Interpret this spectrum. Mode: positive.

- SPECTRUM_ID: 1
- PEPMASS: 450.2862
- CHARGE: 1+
105.0331 ... 10 "C7H5O+"
110.0965 ... 6 "C7H12N+"
112.1122 ... 14 "C7H14N+"
120.0807 ... 4 "C8H10N+"
129.1386 ... 18 "C7H17N2+"
144.0442 ... 26 "C9H6NO+"
162.0913 ... 93 "C10H12NO+"
176.1070 ... 100 "C11H14NO+"
187.0863 ... 96 "C11H11N2O+"
201.1021 ... 93 "C12H13N2O+"
233.1649 ... 74 "C14H21N2O+"
247.1806 ... 48 "C15H23N2O+"
258.1605 ... 58 "C15H20N3O+"
272.1761 ... 59 "C16H22N3O+"
394.8997 ... 4
450.2871 ... 54 "C26H36N5O2+ precursor"
Annotation: C26H36N5O2+; most likely C26H35N5O2 as [M+H]+. No structure assigned. It comes off at 183 s.

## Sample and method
Source given for the study: environmental samples
Acquired on: Q Exactive
Preparation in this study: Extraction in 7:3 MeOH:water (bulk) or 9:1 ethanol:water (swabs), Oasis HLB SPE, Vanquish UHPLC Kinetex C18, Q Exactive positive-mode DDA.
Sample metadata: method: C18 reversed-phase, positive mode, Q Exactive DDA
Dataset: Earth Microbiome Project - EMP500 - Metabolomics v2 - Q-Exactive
